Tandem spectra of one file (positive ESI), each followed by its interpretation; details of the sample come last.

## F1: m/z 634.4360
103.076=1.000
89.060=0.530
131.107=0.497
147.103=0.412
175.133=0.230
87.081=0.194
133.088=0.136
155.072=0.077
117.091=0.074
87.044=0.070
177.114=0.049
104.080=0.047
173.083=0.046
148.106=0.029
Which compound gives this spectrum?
Ion formula probably C29H64NO13+. Class: Organooxygen compounds. Estimated probability 0.88. RT = 259 s.
Assigned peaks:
- 175.133 C9H19O3+
- 131.107 C7H15O2+
- 117.091 C6H13O2+
- 103.076 C5H11O2+
- 89.060 C4H9O2+
- 87.081 C5H11O+
- 87.044 C4H7O2+

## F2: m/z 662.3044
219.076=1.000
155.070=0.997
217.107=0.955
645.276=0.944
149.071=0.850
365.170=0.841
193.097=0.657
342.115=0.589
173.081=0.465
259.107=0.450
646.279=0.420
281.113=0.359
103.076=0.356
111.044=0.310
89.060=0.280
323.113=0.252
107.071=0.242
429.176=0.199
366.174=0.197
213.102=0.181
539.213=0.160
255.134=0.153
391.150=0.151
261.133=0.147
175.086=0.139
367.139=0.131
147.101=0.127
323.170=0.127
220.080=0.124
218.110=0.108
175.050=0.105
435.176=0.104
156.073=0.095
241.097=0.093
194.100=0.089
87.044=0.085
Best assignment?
Ion formula probably C31H44N5O11+. Estimated probability 0.63. RT = 257 s.
Assigned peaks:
- 645.276 C31H41N4O11+ (loss of NH3)
- 281.113 C13H17N2O5+
- 259.107 C14H15N2O3+
- 255.134 C12H19N2O4+
- 241.097 C14H13N2O2+
- 219.076 C11H11N2O3+
- 213.102 C13H13N2O+
- 193.097 C10H13N2O2+
- 175.050 C9H7N2O2+
- 173.081 C8H13O4+
- 149.071 C8H9N2O+
- 147.101 C7H15O3+
- 111.044 C6H7O2+
- 107.071 C4H11O3+
- 103.076 C5H11O2+
- 89.060 C4H9O2+
- 87.044 C4H7O2+

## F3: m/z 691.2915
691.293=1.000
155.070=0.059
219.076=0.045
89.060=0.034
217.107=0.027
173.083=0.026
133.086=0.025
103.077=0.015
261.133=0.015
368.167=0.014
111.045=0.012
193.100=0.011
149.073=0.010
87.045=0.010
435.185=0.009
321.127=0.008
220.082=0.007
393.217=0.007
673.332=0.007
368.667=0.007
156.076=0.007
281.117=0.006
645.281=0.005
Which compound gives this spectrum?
Ion formula probably C30H52KO15+. Another ion of the same compound would help confirm this. Estimated probability 0.87. RT = 258 s.
Assigned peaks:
- 691.293 C30H52KO15+ (precursor)
- 435.185 C19H31O11+
- 261.133 C12H21O6+
- 217.107 C10H17O5+
- 149.073 C8H14K+
- 111.045 C6H7O2+
- 103.077 C5H11O2+
- 89.060 C4H9O2+
- 87.045 C4H7O2+

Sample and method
Species: Homo sapiens
Mass spectrometer: Q Exactive
Study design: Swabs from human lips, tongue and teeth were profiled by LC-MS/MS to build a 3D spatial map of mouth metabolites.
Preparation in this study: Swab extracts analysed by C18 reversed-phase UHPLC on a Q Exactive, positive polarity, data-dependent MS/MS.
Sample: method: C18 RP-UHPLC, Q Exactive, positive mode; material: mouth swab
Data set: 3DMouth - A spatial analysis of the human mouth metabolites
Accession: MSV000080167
